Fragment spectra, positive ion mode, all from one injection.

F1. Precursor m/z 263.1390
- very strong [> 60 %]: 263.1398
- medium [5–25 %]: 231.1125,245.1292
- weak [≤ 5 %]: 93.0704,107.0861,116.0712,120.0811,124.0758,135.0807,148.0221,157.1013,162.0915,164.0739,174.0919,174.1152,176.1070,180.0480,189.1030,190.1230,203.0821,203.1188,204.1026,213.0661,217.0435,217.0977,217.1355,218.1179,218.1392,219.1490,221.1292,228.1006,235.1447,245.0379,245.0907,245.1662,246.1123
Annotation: Likely formula C14H18N2O3 ([M+H]+, ion C14H19N2O3+). Confidence 0.78. Retention time: 199 s.
Annotated peaks: 263.1398: C14H19N2O3+ precursor; 245.1292: C14H17N2O2+; 235.1447: C13H19N2O2+; 221.1292: C12H17N2O2+; 219.1490: C13H19N2O+; 218.1179: C13H16NO2+; 217.0977: C12H13N2O2+; 204.1026: C12H14NO2+; 203.1188: C12H15N2O+; 203.0821: C11H11N2O2+; 190.1230: C12H16NO+; 189.1030: C11H13N2O+; 176.1070: C11H14NO+; 174.0919: C11H12NO+; 162.0915: C10H12NO+; 157.1013: C12H13+; 135.0807: C9H11O+; 124.0758: C7H10NO+; 120.0811: C8H10N+; 116.0712: C5H10NO2+; 107.0861: C8H11+; 93.0704: C7H9+

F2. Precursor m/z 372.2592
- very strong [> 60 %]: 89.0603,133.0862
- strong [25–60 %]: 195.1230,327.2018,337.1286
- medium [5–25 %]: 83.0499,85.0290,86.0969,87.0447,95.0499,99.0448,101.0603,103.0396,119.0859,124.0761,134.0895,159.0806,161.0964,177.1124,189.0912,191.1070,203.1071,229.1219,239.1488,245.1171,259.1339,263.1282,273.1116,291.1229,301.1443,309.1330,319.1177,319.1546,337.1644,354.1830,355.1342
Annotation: Likely formula C16H34O8 ([M+NH4]+, ion C16H38NO8+). Class: Organooxygen compounds. A better scan would help confirm this. Confidence 0.88. Retention time: 199 s.
Annotated peaks: 327.2018: C14H31O8+; 239.1488: C10H23O6+; 203.1071: C13H15O2+; 195.1230: C8H19O5+; 191.1070: C12H15O2+; 189.0912: C12H13O2+; 177.1124: C8H17O4+; 161.0964: C11H13O+; 159.0806: C11H11O+; 119.0859: C9H11+; 103.0396: C4H7O3+; 101.0603: C5H9O2+; 99.0448: C5H7O2+; 95.0499: C6H7O+; 89.0603: C4H9O2+; 87.0447: C4H7O2+; 85.0290: C4H5O2+; 83.0499: C5H7O+

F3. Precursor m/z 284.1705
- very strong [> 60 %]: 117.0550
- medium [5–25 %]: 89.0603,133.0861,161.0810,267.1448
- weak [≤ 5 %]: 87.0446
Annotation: Tentatively COC(=O)COCCOCCOCCOCCO (C11H22O7, [M+NH4]+). Class: Carboxylic acids and derivatives. Confidence 0.69. Retention time: 202 s.
Chance of each structure for C11H22O7 [M+NH4]+: COC(=O)COCCOCCOCCOCCO (69%); something else (31%)
Annotated peaks: 267.1448: C11H23O7+; 117.0550: C5H9O3+; 89.0603: C4H9O2+

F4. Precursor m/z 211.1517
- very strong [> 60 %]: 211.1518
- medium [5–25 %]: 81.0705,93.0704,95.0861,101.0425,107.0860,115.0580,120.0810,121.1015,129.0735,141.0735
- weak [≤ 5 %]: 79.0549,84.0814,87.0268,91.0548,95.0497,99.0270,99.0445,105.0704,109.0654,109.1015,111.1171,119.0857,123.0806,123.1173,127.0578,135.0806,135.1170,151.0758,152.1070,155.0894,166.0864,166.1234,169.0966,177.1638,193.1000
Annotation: Precursor loses H2S to 177.1638, C4H8 to 155.0894. Fragments with one fitting formula: 135.1170 C10H15+, 123.1173 C9H15+, 111.1171 C8H15+, 109.1015 C8H13+, 107.0860 C8H11+, 95.0861 C7H11+, 93.0704 C7H9+, 84.0814 C5H10N+, 81.0705 C6H9+, 79.0549 C6H7+. Possible markers: 84.0814 (lysine or pipecolate immonium). Formula: undetermined. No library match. Retention time: 203 s.

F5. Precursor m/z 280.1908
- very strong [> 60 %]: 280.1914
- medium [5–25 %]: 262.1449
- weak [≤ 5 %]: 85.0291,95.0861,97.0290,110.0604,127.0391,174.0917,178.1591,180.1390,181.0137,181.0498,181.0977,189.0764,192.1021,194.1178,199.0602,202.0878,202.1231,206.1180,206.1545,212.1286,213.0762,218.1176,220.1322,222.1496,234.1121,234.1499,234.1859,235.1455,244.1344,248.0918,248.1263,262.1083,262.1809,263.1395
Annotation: Tentative composition C16H26NO3+. Confidence 0.87. Retention time: 204 s.
Annotated peaks: 280.1914: C16H26NO3+ precursor; 262.1809: C16H24NO2+; 234.1859: C15H24NO+; 234.1499: C14H20NO2+; 222.1496: C13H20NO2+; 218.1176: C13H16NO2+; 212.1286: C11H18NO3+; 206.1545: C13H20NO+; 206.1180: C12H16NO2+; 202.1231: C13H16NO+; 194.1178: C11H16NO2+; 192.1021: C11H14NO2+; 180.1390: C11H18NO+; 178.1591: C12H20N+; 127.0391: C6H7O3+; 110.0604: C6H8NO+; 97.0290: C5H5O2+; 95.0861: C7H11+; 85.0291: C4H5O2+

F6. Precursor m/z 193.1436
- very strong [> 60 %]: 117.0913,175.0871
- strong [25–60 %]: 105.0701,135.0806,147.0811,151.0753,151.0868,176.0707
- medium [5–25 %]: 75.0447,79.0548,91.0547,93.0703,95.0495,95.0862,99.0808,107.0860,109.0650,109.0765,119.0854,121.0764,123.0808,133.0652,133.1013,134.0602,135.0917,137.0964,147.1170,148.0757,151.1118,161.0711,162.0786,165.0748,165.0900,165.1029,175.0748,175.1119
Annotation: Ion formula C9H21O4+; adduct and structure open. A better scan would help confirm this. Retention time: 208 s.

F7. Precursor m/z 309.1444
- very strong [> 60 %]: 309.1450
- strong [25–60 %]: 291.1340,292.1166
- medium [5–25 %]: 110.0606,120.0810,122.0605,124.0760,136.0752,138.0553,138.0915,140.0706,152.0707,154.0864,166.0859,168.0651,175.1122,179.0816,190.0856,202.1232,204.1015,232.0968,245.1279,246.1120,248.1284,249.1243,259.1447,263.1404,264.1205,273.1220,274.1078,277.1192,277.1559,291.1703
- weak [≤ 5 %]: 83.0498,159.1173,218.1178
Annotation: Ion formula C15H21N2O5+; adduct and structure open. Confidence 0.99. Retention time: 212 s.
Annotated peaks: 309.1450: C15H21N2O5+ precursor; 277.1192: C14H17N2O4+; 274.1078: C15H16NO4+; 263.1404: C14H19N2O3+; 249.1243: C13H17N2O3+; 248.1284: C14H18NO3+; 232.0968: C13H14NO3+; 218.1178: C13H16NO2+; 202.1232: C13H16NO+; 179.0816: C9H11N2O2+; 175.1122: C12H15O+; 166.0859: C9H12NO2+; 159.1173: C12H15+; 154.0864: C8H12NO2+; 152.0707: C8H10NO2+; 140.0706: C7H10NO2+; 138.0915: C8H12NO+; 138.0553: C7H8NO2+; 136.0752: C8H10NO+; 124.0760: C7H10NO+; 122.0605: C7H8NO+; 120.0810: C8H10N+; 110.0606: C6H8NO+; 83.0498: C5H7O+

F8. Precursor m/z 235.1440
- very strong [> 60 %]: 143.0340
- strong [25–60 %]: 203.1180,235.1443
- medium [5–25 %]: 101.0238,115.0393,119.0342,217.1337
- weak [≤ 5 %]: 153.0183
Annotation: Tentative composition C13H19N2O2+. Much of the strong signal is not assigned to this ion. Retention time: 215 s.

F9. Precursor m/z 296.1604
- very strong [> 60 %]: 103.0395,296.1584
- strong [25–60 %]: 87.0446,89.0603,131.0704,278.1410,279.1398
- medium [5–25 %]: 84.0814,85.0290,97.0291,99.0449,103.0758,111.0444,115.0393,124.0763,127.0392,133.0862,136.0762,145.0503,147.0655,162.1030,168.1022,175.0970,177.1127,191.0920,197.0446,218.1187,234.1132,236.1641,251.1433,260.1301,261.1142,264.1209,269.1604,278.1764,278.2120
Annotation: Likely formula C14H21N3O4 ([M+H]+, ion C14H22N3O4+). A better scan would help confirm this. Confidence 0.74. Retention time: 215 s.
Chance of each structure for C14H21N3O4 [M+H]+: Cc1cc2nc(N)n(CC(O)C(O)C(O)CO)c2cc1C (in silico) (17%); something else (83%)
Annotated peaks: 296.1584: C14H22N3O4+ precursor; 234.1132: C13H16NO3+; 218.1187: C13H16NO2+; 175.0970: C8H15O4+; 168.1022: C9H14NO2+; 162.1030: C9H12N3+; 147.0655: C6H11O4+; 145.0503: C6H9O4+; 136.0762: C8H10NO+; 131.0704: C6H11O3+; 127.0392: C6H7O3+; 124.0763: C7H10NO+; 115.0393: C5H7O3+; 111.0444: C6H7O2+; 103.0758: C5H11O2+; 103.0395: C4H7O3+; 99.0449: C5H7O2+; 97.0291: C5H5O2+; 87.0446: C4H7O2+; 85.0290: C4H5O2+; 84.0814: C5H10N+

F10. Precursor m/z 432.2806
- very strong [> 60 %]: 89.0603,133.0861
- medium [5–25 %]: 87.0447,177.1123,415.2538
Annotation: Likely Nonaethylene glycol, OCCOCCOCCOCCOCCOCCOCCOCCOCCO (C18H38O10, [M+NH4]+). Class: Organooxygen compounds. Confidence 0.88. Retention time: 216 s.
Chance of each structure for C18H38O10 [M+NH4]+: Nonaethylene glycol, OCCOCCOCCOCCOCCOCCOCCOCCOCCO (88%); something else (12%)
Annotated peaks: 177.1123: C8H17O4+ from *CCOCCOCCOCCO; 89.0603: C4H9O2+ from *CCOCCO; 87.0447: C4H7O2+

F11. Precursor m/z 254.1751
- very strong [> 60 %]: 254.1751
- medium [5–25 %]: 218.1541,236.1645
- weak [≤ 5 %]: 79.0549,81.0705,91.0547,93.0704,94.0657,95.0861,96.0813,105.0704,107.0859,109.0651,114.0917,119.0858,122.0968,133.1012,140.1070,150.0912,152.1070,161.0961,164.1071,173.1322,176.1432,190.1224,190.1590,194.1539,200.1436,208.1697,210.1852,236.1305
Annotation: Likely formula C14H23NO3 ([M+H]+, ion C14H24NO3+). Confidence 0.86. Retention time: 217 s.
Annotated peaks: 254.1751: C14H24NO3+ precursor; 236.1645: C14H22NO2+; 218.1541: C14H20NO+; 210.1852: C13H24NO+; 208.1697: C13H22NO+; 194.1539: C12H20NO+; 190.1590: C13H20N+; 190.1224: C12H16NO+; 176.1432: C12H18N+; 164.1071: C10H14NO+; 152.1070: C9H14NO+; 150.0912: C9H12NO+; 140.1070: C8H14NO+; 114.0917: C6H12NO+; 107.0859: C8H11+; 105.0704: C8H9+; 96.0813: C6H10N+; 95.0861: C7H11+; 94.0657: C6H8N+; 81.0705: C6H9+

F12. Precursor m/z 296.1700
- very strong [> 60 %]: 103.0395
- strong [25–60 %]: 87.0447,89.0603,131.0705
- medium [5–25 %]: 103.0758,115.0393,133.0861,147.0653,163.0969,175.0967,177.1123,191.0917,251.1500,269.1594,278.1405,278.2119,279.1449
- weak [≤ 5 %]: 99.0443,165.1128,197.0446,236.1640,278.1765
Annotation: Tentatively 1,4,7,10,13,16-hexaoxacyclooctadecan-2-one, O=C1COCCOCCOCCOCCOCCO1 (C12H22O7, [M+NH4]+). Confidence 0.64. Retention time: 218 s.
Chance of each structure for C12H22O7 [M+NH4]+: 1,4,7,10,13,16-hexaoxacyclooctadecan-2-one, O=C1COCCOCCOCCOCCOCCO1 (64%); something else (36%)
Annotated peaks: 279.1449: C12H23O7+; 251.1500: C11H23O6+; 191.0917: C8H15O5+; 177.1123: C8H17O4+; 175.0967: C8H15O4+; 163.0969: C7H15O4+; 147.0653: C6H11O4+; 131.0705: C6H11O3+; 115.0393: C5H7O3+; 103.0758: C5H11O2+; 103.0395: C4H7O3+; 89.0603: C4H9O2+; 87.0447: C4H7O2+

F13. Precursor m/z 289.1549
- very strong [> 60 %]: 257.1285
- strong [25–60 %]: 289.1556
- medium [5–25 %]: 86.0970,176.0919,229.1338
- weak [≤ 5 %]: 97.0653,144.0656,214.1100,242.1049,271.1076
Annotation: Tentatively COC(=O)c1ccc(C)cc1C1=NC(C)(C(C)C)C(=O)N1 (C16H20N2O3, [M+H]+). Confidence 0.61. Retention time: 220 s.
Chance of each structure for C16H20N2O3 [M+H]+: COC(=O)c1ccc(C)cc1C1=NC(C)(C(C)C)C(=O)N1 (61%); Imazamethabenz methyl (meta), COC(=O)c1cc(C)ccc1C1=NC(C)(C(C)C)C(=O)N1 (16%); Rollipyrrole, C=CC1=C(C)C(=O)NC1(C=C1NC(=O)C(CC)=C1C)OC (6%); CCC1=C(C)C(=O)NC1=Cc1[nH]c(C)c(C(=O)OC)c1C (4%); something else (13%)
Annotated peaks: 289.1556: C16H21N2O3+ precursor; 257.1285: C15H17N2O2+; 229.1338: C14H17N2O+; 144.0656: C6H10NO3+; 86.0970: C5H12N+

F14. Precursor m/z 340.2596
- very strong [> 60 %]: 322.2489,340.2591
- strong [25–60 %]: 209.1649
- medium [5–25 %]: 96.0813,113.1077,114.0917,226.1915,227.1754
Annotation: Ion formula C18H34N3O3+; adduct and structure open. Class: Lactams. Confidence 0.99. Retention time: 222 s.
Annotated peaks: 340.2591: C18H34N3O3+ precursor; 227.1754: C12H23N2O2+; 226.1915: C12H24N3O+; 209.1649: C12H21N2O+; 114.0917: C6H12NO+; 113.1077: C6H13N2+; 96.0813: C6H10N+

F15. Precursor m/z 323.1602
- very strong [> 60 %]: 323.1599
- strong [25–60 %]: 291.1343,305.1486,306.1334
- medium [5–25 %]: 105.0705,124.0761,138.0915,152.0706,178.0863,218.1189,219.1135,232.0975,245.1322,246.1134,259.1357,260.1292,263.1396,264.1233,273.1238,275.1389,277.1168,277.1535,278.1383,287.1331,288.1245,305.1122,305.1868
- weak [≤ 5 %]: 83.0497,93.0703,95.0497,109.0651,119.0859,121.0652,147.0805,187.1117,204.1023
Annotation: Ion formula C16H23N2O5+; adduct and structure open. Confidence 0.99. Retention time: 225 s.
Annotated peaks: 323.1599: C16H23N2O5+ precursor; 291.1343: C15H19N2O4+; 288.1245: C16H18NO4+; 273.1238: C15H17N2O3+; 264.1233: C14H18NO4+; 263.1396: C14H19N2O3+; 260.1292: C15H18NO3+; 246.1134: C14H16NO3+; 232.0975: C13H14NO3+; 219.1135: C12H15N2O2+; 218.1189: C13H16NO2+; 204.1023: C12H14NO2+; 187.1117: C13H15O+; 178.0863: C10H12NO2+; 152.0706: C8H10NO2+; 147.0805: C10H11O+; 138.0915: C8H12NO+; 124.0761: C7H10NO+; 121.0652: C8H9O+; 119.0859: C9H11+; 109.0651: C7H9O+; 105.0705: C8H9+; 95.0497: C6H7O+; 93.0703: C7H9+; 83.0497: C5H7O+

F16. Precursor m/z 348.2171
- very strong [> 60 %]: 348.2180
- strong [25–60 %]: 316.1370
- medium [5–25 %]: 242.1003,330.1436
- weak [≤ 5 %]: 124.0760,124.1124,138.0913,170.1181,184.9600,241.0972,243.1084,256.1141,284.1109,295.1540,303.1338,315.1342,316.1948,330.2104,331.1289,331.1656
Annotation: Ion formula C20H30NO4+; adduct and structure open. A better scan would help confirm this. Retention time: 226 s.

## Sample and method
Source given for the study: environmental samples
MS platform: Q Exactive
Study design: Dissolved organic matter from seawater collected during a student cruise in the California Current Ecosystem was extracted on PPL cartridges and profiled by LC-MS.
Sample: setting: California Current Ecosystem, open ocean; material: seawater dissolved organic matter; extract: solid-phase extraction, PPL cartridge
Dataset: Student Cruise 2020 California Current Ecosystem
